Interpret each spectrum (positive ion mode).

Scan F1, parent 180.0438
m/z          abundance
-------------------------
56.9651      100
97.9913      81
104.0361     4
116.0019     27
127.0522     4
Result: Reads as calcium adduct ion (CaC6H10N3O+). RT 296 s.

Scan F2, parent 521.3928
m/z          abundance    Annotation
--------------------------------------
84.0809      46           C5H10N+
130.0858     6            C6H12NO2+
147.1129     15           C6H15N2O2+
321.2582     5
339.2672     7
422.3421     18           C29H44NO+ (loss of CH9NO4)
485.3735     100          C30H49N2O3+ (loss of 2 H2O)
503.3840     31           C30H51N2O4+ (loss of H2O)
521.3934     10           C30H53N2O5+ (precursor)
Result: Likely CC(CCC(=O)NCCCCC(N)C(=O)O)C1CCC2C3CCC4CC(O)CCC4(C)C3CC(O)C12C or a close isomer (C30H52N2O5, [M+H]+). Likely class: Steroids and steroid derivatives. RT 296 s.
Chance of each structure for C30H52N2O5 [M+H]+: Lys-CDCA, CC(CCC(=O)NC(CCCCN)C(=O)O)C1CCC2C3C(O)CC4CC(O)CCC4(C)C3CCC12C: 0.05 | CC(CCC(=O)NCCCCC(N)C(=O)O)C1CCC2C3C(O)CC4CC(O)CCC4(C)C3CCC12C (in silico): 0.04 | CC(CCC(=O)NCCCCC(N)C(=O)O)C1CCC2C3CCC4CC(O)CCC4(C)C3CC(O)C12C: 0.04 | CC(CCC(=O)NCCCCC(N)C(=O)O)C1CCC2C3CC(O)C4CC(O)CCC4(C)C3CCC12C (in silico): 0.04 | other: 0.83

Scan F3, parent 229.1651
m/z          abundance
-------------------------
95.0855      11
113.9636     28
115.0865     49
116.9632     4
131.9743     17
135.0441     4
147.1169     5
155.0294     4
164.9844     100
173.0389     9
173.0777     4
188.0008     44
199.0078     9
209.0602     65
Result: Composition C10H21N4O2+; not identified further. A better scan would help confirm this. Some main peaks are unassigned, so the spectrum may be mixed. RT 298 s.

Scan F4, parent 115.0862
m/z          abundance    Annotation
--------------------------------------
56.0498      3            C3H6N+ (loss of C2H5NO)
58.0654      21           C3H8N+ (loss of C2H3NO)
87.0917      15           C4H11N2+ (loss of CO)
115.0866     100          C5H11N2O+ (precursor)
Result: Tentatively 1,3-Dimethyl-2-imidazolidinone, CN1CCN(C)C1=O (C5H10N2O, [M+H]+). RT 298 s.
Chance of each structure for C5H10N2O [M+H]+: 1,3-Dimethyl-2-imidazolidinone, CN1CCN(C)C1=O: 0.68 | 1-methylpiperazin-2-one, CN1CCNCC1=O: 0.07 | other: 0.25

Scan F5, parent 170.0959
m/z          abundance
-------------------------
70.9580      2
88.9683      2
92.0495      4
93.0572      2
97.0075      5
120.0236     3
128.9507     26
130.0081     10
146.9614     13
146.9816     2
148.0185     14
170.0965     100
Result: Best ion formula, uncertain: C12H12N+. RT 299 s.

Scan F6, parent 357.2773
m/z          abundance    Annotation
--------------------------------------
81.0699      11           C6H9+
95.0856      19           C7H11+
107.0857     12           C8H11+
109.1013     29           C8H13+
119.0855     9            C9H11+
121.0648     100          C8H9O+
121.1010     11           C9H13+
123.1168     9            C9H15+
131.0856     15           C10H11+
133.1014     18           C10H13+
135.0804     66           C9H11O+
135.1170     17           C10H15+
137.0963     10           C9H13O+
147.0804     57           C10H11O+
147.1168     12           C11H15+
149.1324     9            C11H17+
151.1118     11           C10H15O+
159.0806     11           C11H11O+
159.1168     17           C12H15+
161.0963     13           C11H13O+
171.0798     10           C12H11O+
173.0963     26           C12H13O+
177.1274     38           C12H17O+
185.1322     11           C14H17+
189.1272     12           C13H17O+
201.1636     10           C15H21+
203.1430     32           C14H19O+
225.1269     15
241.1221     11
253.1584     15
261.1847     35           C17H25O2+ (loss of C7H12)
265.1584     34
293.1895     41
311.2004     22
339.1957     22
357.2780     41           C24H37O2+ (precursor)
Result: Best ion formula, uncertain: C24H37O2+. RT 299 s.

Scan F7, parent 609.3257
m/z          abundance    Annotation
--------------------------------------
180.1018     100          C10H14NO2+
287.1387     53           C16H19N2O3+
301.1543     20           C17H21N2O3+
305.1493     40           C16H21N2O4+
Result: Best ion formula, uncertain: C33H45N4O7+. RT 300 s.

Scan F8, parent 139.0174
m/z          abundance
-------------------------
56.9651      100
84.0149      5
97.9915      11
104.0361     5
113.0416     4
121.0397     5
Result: Reads as calcium adduct ion (CaC4H7N2O+). RT 300 s.

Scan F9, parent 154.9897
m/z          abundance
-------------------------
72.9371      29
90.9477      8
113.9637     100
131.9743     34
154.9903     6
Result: Reads as inorganic or metal-containing ion. RT 301 s.

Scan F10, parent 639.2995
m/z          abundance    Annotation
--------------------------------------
124.0757     7            C7H10NO+
164.1071     14           C10H14NO+
166.1226     7            C10H16NO+
191.1176     6            C11H15N2O+
192.1022     9            C11H14NO2+
209.1284     38           C11H17N2O2+
271.1441     7            C16H19N2O2+
288.1467     17           C16H20N2O3+•
289.1555     10           C16H21N2O3+
301.1545     89           C17H21N2O3+
302.1610     7
303.1340     9            C16H19N2O4+
329.1506     11           C18H21N2O4+
353.1501     9            C20H21N2O4+
367.1649     6            C21H23N2O4+
371.1595     26           C20H23N2O5+
395.1605     6            C22H23N2O5+
401.1704     7            C21H25N2O6+
413.1707     50           C22H25N2O6+
429.1654     31           C22H25N2O7+
431.1811     100          C22H27N2O7+
516.2334     6            C26H34N3O8+
Result: Best ion formula, uncertain: C33H43N4O9+. This ion alone may not settle the call. RT 301 s.

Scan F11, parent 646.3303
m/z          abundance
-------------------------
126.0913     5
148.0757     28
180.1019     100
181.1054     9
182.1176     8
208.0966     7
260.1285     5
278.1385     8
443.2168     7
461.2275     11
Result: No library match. Tentative formulas, best first: C33H48N3O10+ (100% of fragment height). Fragments with one fitting formula: 126.0913 C7H12NO+. RT 302 s.

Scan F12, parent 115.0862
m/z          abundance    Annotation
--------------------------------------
56.0498      3            C3H6N+ (loss of C2H5NO)
58.0654      21           C3H8N+ (loss of C2H3NO)
87.0917      14           C4H11N2+ (loss of CO)
115.0866     100          C5H11N2O+ (precursor)
Result: Tentatively 1,3-Dimethyl-2-imidazolidinone, CN1CCN(C)C1=O (C5H10N2O, [M+H]+). RT 304 s.
Chance of each structure for C5H10N2O [M+H]+: 1,3-Dimethyl-2-imidazolidinone, CN1CCN(C)C1=O: 0.68 | 1-methylpiperazin-2-one, CN1CCNCC1=O: 0.07 | other: 0.25

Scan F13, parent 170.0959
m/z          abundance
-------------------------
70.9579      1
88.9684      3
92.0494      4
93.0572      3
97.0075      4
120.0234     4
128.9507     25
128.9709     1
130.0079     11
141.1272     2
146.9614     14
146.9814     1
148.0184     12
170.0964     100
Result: Best ion formula, uncertain: C12H12N+. RT 305 s.

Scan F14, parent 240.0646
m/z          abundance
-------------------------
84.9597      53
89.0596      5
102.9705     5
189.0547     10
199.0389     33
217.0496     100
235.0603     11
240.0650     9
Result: Reads as calcium adduct ion (CaC8H14N3O3+). RT 305 s.

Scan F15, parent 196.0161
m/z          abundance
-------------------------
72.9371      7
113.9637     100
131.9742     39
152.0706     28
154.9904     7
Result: Reads as iron adduct ion (FeC6H10N3O+). RT 305 s.

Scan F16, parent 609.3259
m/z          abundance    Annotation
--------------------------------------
126.0913     4            C7H12NO+
180.1018     100          C10H14NO2+
287.1388     48           C16H19N2O3+
305.1494     36           C16H21N2O4+
317.1486     11           C17H21N2O4+
331.1647     5            C18H23N2O4+
484.2439     22           C26H34N3O6+
Result: Ion C33H45N4O7+, likely [M+H]+ of C33H44N4O7; structure open. Likely class: Tetrapyrroles and derivatives. RT 305 s.
Chance of each structure for C33H44N4O7 [M+H]+: CCC1=C(C)C(Cc2[nH]c(Cc3[nH]c(CC4NC(=O)C(C)=C4CCO)c(C)c3CCC(=O)O)c(CCC(=O)O)c2C)NC1=O: 0.13 | other: 0.87

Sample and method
Sample origin: Hyaena hyaena
Acquired on: Q Exactive
Material: feces
Extract: 50% methanol
Method: LC-MS/MS, Q Exactive, DDA
Dataset: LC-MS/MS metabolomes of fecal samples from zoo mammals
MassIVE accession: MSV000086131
